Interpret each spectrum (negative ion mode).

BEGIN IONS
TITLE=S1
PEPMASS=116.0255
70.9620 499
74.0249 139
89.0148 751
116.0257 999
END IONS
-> Likely formula C6H3N3 ([M-H]-, ion C6H2N3-). (p = 0.87) The spectrum may be mixed. Elutes at 30.9 min. Collision energy 37.

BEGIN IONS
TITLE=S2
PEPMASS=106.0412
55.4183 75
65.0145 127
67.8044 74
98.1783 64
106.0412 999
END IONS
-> Best ion formula, uncertain: C5H4N3-. Possibly formed in the source. Elutes at 32.0 min. Collision energy 37.

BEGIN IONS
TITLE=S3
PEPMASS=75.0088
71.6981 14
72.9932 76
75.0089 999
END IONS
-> Ion formula C2H3O3-; adduct and structure open. Possibly formed in the source. Elutes at 31.7 min. Collision energy 37.

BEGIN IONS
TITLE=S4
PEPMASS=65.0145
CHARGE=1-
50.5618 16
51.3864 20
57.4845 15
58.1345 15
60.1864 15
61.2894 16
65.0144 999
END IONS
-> Ion formula C3HN2-; adduct and structure open. Possibly formed in the source. Elutes at 30.2 min. Collision energy 37.

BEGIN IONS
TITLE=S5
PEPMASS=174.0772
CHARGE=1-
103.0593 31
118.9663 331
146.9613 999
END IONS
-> Best ion formula, uncertain: C7H12NO4-. Some main peaks are unassigned, so the spectrum may be mixed. Elutes at 31.2 min. Collision energy 37.

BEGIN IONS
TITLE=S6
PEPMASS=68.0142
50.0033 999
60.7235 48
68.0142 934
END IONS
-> Ion formula C3H2NO-; adduct and structure open. Another ion of the same compound would help confirm this. (p = 0.90). Elutes at 32.3 min. Collision energy 37.
Fragment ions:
68.0142 C3H2NO- (precursor)
50.0033 C3N-

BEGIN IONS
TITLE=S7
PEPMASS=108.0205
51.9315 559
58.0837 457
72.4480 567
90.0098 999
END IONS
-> Best ion formula, uncertain: C4H2N3O-. Some main peaks are unassigned, so the spectrum may be mixed. Elutes at 31.8 min. Collision energy 37.

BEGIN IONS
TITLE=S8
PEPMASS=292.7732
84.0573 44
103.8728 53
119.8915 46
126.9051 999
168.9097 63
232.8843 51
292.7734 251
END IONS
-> Reads as inorganic or metal-containing ion. (p = 0.65). Elutes at 31.4 min. Collision energy 37.

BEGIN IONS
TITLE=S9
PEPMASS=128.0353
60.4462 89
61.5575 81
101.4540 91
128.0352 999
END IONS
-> Ion formula C5H6NO3-; adduct and structure open. A better scan would help confirm this. Elutes at 32.2 min. Collision energy 37.

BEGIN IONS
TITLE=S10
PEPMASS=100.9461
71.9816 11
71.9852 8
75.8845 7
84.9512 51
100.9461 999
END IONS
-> Reads as inorganic or metal-containing ion. (p = 0.65). Elutes at 31.0 min. Collision energy 37.

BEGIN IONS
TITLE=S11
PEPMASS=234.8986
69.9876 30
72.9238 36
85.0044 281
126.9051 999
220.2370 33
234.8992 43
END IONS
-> Reads as inorganic or metal-containing ion. (p = 0.65). Elutes at 32.4 min. Collision energy 37.

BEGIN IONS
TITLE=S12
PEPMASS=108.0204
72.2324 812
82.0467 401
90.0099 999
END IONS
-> Best ion formula, uncertain: C4H2N3O-. Another ion of the same compound would help confirm this. Elutes at 32.3 min. Collision energy 37.

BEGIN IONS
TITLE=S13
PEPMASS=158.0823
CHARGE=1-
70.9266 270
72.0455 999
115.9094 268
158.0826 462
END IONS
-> Likely formula C7H13NO3 ([M-H]-, ion C7H12NO3-). (p = 0.77). Elutes at 31.1 min. Collision energy 37.
Fragment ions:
158.0826 C7H12NO3- (precursor)
72.0455 C3H6NO-

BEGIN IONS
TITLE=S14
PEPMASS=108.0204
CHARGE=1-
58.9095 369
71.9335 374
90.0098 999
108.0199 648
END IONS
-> Likely formula C4H3N3O ([M-H]-, ion C4H2N3O-). (p = 0.72). Elutes at 31.0 min. Collision energy 37.
Fragment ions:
108.0199 C4H2N3O- (precursor)
90.0098 C4N3-

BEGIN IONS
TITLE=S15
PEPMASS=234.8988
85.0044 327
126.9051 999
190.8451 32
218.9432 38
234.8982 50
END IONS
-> Reads as inorganic or metal-containing ion. (p = 0.65). Elutes at 32.0 min. Collision energy 37.

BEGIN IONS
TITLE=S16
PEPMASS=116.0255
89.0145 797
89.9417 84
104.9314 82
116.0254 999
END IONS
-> Likely formula C6H3N3 ([M-H]-, ion C6H2N3-). (p = 0.90) The spectrum may be mixed. Elutes at 31.8 min. Collision energy 37.

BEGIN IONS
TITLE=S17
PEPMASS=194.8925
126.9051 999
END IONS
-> Reads as inorganic or metal-containing ion. (p = 0.65). Elutes at 32.2 min. Collision energy 37.

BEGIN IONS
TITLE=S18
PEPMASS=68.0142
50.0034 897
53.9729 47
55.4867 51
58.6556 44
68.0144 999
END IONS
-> Likely formula C3H3NO ([M-H]-, ion C3H2NO-). (p = 0.92). Elutes at 31.1 min. Collision energy 37.
Fragment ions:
68.0144 C3H2NO- (precursor)
50.0034 C3N-

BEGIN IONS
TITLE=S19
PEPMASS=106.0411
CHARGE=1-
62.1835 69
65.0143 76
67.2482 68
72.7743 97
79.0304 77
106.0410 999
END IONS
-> Ion formula C5H4N3-; adduct and structure open. Elutes at 31.1 min. Collision energy 37.

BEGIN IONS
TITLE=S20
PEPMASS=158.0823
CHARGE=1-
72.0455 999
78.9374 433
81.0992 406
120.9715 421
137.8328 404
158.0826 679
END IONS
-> Ion formula C7H12NO3-; adduct and structure open. Elutes at 32.0 min. Collision energy 37.

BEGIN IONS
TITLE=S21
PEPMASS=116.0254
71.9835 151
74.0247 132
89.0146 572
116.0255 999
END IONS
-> Likely formula C6H3N3 ([M-H]-, ion C6H2N3-). (p = 0.84) The spectrum may be mixed. Elutes at 32.7 min. Collision energy 37.

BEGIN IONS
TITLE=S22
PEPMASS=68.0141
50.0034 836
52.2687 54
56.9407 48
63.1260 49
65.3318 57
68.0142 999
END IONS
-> Likely formula C3H3NO ([M-H]-, ion C3H2NO-). (p = 0.88). Elutes at 30.2 min. Collision energy 37.
Fragment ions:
68.0142 C3H2NO- (precursor)
50.0034 C3N-

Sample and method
Species: Mus musculus
Mass spectrometer: Thermo Q Exactive Plus Orbitrap
Run details: time: 60 min after glutamine; treatment: 5 mM glutamine resupply after glutamine-free medium; material: primary hepatocytes; genotype: GLS2 knockout; chromatography: Other; HILICpak VT50 2D column (150 mm x 2.0 mm, 5 µm particle size, Shodex, Japan)
Data set: GLS2KO vs WT mouse hepatocytes
Accession: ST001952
